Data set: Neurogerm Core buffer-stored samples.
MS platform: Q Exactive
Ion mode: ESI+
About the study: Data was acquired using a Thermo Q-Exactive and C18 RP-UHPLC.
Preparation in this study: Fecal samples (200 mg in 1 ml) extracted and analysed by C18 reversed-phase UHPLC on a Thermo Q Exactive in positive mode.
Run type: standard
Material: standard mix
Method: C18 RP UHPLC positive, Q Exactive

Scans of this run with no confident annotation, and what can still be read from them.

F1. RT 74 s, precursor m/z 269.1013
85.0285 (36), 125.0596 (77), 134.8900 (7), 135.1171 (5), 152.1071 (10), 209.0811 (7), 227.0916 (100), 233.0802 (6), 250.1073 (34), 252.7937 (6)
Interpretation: Best ion formula, uncertain: C13H17O6+. (p = 0.58).
Peak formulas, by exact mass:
  85.0285 = C4H5O2+
  125.0596 = C7H9O2+
  135.1171 = C10H15+
  209.0811 = C11H13O4+ (loss of C2H4O2)
  227.0916 = C11H15O5+ (loss of C2H2O)
  233.0802 = C13H13O4+ (loss of 2 H2O)

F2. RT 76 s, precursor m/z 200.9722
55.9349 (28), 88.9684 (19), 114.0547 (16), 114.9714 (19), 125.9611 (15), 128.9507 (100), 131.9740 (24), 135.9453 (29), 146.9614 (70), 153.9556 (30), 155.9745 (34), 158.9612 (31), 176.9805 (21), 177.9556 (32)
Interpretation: Mass differences fit C2H2O to 158.9612, C3H2O3 to 114.9714.

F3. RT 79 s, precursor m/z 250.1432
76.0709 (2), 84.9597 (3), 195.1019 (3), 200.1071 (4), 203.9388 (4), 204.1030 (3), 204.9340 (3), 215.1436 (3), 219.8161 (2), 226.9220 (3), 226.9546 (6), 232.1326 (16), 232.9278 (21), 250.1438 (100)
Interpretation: Best ion formula, uncertain: C14H20NO3+.
